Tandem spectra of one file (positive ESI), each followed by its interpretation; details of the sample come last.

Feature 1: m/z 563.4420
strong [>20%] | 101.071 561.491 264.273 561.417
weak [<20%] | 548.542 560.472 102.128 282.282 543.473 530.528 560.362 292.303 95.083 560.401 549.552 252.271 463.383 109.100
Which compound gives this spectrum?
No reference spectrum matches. No formula scored well. Low-mass fragments fit 102.128 C6H16N+, 101.071 C4H9N2O+. tR 11.8 min.

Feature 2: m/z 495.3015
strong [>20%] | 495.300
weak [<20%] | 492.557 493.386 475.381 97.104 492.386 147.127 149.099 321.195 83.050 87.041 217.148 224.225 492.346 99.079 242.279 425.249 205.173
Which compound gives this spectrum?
Ion formula C29H45NaO3P+; adduct and structure open. This ion alone may not settle the call. tR 11.7 min.

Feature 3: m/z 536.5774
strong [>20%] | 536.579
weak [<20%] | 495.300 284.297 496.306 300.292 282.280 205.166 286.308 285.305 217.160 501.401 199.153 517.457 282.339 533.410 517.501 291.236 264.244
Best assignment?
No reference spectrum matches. No formula scored well. tR 11.7 min.

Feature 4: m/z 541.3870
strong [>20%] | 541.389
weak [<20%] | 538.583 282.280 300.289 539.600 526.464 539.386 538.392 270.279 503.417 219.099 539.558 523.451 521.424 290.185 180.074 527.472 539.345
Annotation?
Tentative composition C34H53O5+. A better scan would help confirm this. tR 12.0 min.

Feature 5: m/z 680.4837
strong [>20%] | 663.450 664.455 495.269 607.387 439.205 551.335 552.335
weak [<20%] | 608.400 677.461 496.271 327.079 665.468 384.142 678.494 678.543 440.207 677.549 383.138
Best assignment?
Tentative composition C42H67NO4P+. Class: Organic phosphoric acids and derivatives. tR 11.9 min.
Assigned peaks: m/z 664.455 C41H63NO4P+ | m/z 663.450 C42H64O4P+ | m/z 495.269 C30H40O4P+ | m/z 439.205 C26H32O4P+ | m/z 383.138 C22H24O4P+

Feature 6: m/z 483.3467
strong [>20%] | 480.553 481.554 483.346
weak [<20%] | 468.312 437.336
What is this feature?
Tentative composition C31H47O4+. A better scan would help confirm this. Much of the strong signal is not assigned to this ion. tR 12.1 min.

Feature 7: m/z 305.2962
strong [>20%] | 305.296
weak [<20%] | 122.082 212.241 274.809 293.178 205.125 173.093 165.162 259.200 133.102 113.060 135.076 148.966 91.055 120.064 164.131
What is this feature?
Tentative composition C20H37N2+. A better scan would help confirm this. tR 11.8 min.

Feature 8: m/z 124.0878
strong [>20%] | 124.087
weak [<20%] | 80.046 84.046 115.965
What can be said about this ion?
Ion formula C6H10N3+; adduct and structure open. A better scan would help confirm this. tR 11.9 min.

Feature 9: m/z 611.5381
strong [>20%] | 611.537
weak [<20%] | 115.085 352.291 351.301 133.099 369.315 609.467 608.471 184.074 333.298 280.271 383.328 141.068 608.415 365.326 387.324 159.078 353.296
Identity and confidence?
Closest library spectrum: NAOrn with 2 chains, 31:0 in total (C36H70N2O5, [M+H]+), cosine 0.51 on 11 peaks; too weak to name it. No formula scored well. Low-mass fragments fit 115.085 C5H11N2O+. tR 11.8 min.

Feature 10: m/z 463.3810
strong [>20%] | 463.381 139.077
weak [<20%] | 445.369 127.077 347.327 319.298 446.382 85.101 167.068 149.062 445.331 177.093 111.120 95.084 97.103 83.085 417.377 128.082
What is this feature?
Ion formula C29H51O4+; adduct and structure open. A better scan would help confirm this. tR 11.8 min.

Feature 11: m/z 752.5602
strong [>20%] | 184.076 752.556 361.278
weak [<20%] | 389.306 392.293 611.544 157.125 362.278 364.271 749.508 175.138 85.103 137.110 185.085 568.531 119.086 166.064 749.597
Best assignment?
Tentative composition C43H79NO7P+. Class: Glycerophospholipids. tR 12.2 min.
Assigned peaks: m/z 752.556 precursor | m/z 611.544 C41H71O3+ | m/z 568.531 C35H70NO4+ | m/z 389.306 C25H41O3+ | m/z 184.076 C12H10NO+ | m/z 119.086 C9H11+ | m/z 85.103 C6H13+

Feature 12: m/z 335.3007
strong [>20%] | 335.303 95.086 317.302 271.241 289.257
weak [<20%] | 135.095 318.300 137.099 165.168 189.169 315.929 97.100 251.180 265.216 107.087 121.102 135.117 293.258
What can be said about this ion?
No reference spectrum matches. No formula scored well. Precursor loses C2H6O to 289.257. Low-mass fragments fit 135.117 C10H15+, 121.102 C9H13+, 107.087 C8H11+, 95.086 C7H11+. tR 11.9 min.

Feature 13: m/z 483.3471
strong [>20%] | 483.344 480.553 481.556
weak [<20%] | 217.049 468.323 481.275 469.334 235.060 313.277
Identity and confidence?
Tentative composition C31H47O4+. A better scan would help confirm this. Much of the strong signal is not assigned to this ion. tR 12.1 min.

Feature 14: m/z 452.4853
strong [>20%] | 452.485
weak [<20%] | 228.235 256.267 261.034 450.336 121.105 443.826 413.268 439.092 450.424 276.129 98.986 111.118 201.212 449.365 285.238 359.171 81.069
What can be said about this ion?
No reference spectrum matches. No formula scored well. Low-mass fragments fit 111.118 C8H15+. tR 11.7 min.

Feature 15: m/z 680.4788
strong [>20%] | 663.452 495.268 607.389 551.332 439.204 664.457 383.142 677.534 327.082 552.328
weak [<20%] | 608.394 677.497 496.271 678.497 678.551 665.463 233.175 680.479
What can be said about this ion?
Tentative composition C42H67NO4P+. Class: Organic phosphoric acids and derivatives. A better scan would help confirm this. tR 12.0 min.
Assigned peaks: m/z 680.479 precursor | m/z 663.452 C42H64O4P+ | m/z 607.389 C38H56O4P+ | m/z 552.328 C33H47NO4P+ | m/z 551.332 C34H48O4P+ | m/z 495.268 C30H40O4P+ | m/z 439.204 C26H32O4P+ | m/z 383.142 C22H24O4P+

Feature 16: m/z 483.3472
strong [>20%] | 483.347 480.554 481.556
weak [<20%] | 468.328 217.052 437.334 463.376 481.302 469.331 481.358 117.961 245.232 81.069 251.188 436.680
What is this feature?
Tentative composition C31H47O4+. A better scan would help confirm this. tR 12.1 min.

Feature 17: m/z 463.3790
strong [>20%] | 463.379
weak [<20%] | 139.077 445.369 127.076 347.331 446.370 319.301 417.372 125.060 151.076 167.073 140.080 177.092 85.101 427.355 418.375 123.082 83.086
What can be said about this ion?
Likely formula C29H50O4 ([M+H]+, ion C29H51O4+). tR 11.9 min.
Ranked candidates for C29H50O4 [M+H]+: Alpha-Tocospiro A, CC(=O)C1(O)C(C)=C(C)C(=O)C12CCC(C)(CCCC(C)CCCC(C)CCCC(C)C)O2, p=0.15 | CC(=O)C12OC(C)(CCCC(C)CCCC(C)CCCC(C)C)CCC1(O)C(=O)C(C)=C2C, p=0.09 | CC1=C(CCC(C)(O)CCCC(C)CCCC(C)CCCC(C)C)C(=O)C2(C)OC2(C)C1=O, p=0.05 | CC1=C(C)C(=O)C2(C)OC(C)(CCCC(C)CCCC(C)CCCC(C)C)CCC2(O)C1=O, p=0.04 | CC1=C(C)C(=O)C2(CCC(C)(O)CCCC(C)CCCC(C)CCCC(C)C)OC2(C)C1=O, p=0.04 | none of these, p=0.63
Assigned peaks: m/z 463.379 precursor | m/z 445.369 C29H49O3+ | m/z 427.355 C29H47O2+ | m/z 417.372 C28H49O2+ | m/z 347.331 C24H43O+ | m/z 319.301 C22H39O+ | m/z 177.092 C11H13O2+ | m/z 151.076 C9H11O2+ | m/z 139.077 C8H11O2+ | m/z 127.076 C7H11O2+ | m/z 125.060 C7H9O2+ | m/z 123.082 C8H11O+ | m/z 85.101 C6H13+ | m/z 83.086 C6H11+

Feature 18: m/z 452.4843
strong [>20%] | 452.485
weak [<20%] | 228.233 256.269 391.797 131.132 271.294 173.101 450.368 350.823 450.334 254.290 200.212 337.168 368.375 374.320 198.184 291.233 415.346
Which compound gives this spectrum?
Tentative composition C30H62NO+. tR 11.9 min.

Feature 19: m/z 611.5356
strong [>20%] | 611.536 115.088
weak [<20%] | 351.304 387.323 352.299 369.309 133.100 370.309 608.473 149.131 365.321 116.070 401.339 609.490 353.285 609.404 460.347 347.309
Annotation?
Tentatively NAOrn 15:0/16:0, CCCCCCCCCCCCCCC(=O)OC(CCCCCCCC)CCCCCCC(=O)NC(CCCN)C(=O)O or a related isomer (C36H70N2O5, [M+H]+). Class: Carboxylic acids and derivatives. tR 11.9 min.
Ranked candidates for C36H70N2O5 [M+H]+: NAOrn 15:0/16:0, CCCCCCCCCCCCCCC(=O)OC(CCCCCCCC)CCCCCCC(=O)NC(CCCN)C(=O)O, p=0.07 | CCCCCCCCCCCCCC(=O)OC(CCCCCCCC)CCCCCCCC(=O)NC(CCCN)C(=O)O, p=0.06 | 5-amino-2-(7-icosanoyloxyundecanoylamino)pentanoic acid, CCCCCCCCCCCCCCCCCCCC(=O)OC(CCCC)CCCCCC(=O)NC(CCCN)C(=O)O, p=0.04 | 5-amino-2-(9-tridecanoyloxyoctadecanoylamino)pentanoic acid, CCCCCCCCCCCCC(=O)OC(CCCCCCCCC)CCCCCCCC(=O)NC(CCCN)C(=O)O, p=0.03 | none of these, p=0.80
Assigned peaks: m/z 611.536 precursor | m/z 401.339 C22H45N2O4+ | m/z 387.323 C21H43N2O4+ | m/z 369.309 C21H41N2O3+ | m/z 351.304 C21H39N2O2+ | m/z 133.100 C10H13+ | m/z 116.070 C5H10NO2+ | m/z 115.088 C5H11N2O+

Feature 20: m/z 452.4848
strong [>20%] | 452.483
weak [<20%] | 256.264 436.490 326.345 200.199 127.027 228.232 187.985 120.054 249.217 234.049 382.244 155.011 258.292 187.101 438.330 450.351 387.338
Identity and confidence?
Tentative composition C30H62NO+. tR 11.8 min.

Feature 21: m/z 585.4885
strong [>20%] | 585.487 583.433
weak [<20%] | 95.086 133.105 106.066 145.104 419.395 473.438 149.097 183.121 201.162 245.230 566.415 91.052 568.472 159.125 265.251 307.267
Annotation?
Tentative composition C38H65O4+. A better scan would help confirm this. tR 12.2 min.

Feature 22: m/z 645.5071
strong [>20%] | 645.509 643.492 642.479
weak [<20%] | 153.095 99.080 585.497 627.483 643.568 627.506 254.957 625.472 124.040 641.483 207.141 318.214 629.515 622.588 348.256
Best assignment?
Tentative composition C40H69O6+. A better scan would help confirm this. tR 12.1 min.

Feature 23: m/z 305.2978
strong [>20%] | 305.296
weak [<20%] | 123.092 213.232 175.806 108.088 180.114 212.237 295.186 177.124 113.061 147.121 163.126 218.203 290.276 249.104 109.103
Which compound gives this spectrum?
Tentative composition C20H37N2+. A better scan would help confirm this. tR 11.8 min.

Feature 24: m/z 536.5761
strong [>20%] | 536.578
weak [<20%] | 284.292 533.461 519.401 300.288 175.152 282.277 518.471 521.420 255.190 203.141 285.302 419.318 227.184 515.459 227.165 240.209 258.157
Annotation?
Tentative composition C36H74NO+. A better scan would help confirm this. tR 12.0 min.

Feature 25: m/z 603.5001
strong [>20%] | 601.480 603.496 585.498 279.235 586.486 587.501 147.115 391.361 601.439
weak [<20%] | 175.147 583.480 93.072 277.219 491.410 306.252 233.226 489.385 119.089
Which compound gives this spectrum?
Tentative composition C38H67O5+. tR 12.2 min.

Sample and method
Source: Mus musculus
MS platform: maXis
Preparation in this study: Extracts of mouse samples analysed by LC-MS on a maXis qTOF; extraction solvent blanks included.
This injection: genotype: Cd8a knockout; model: MUP-uPA
Title: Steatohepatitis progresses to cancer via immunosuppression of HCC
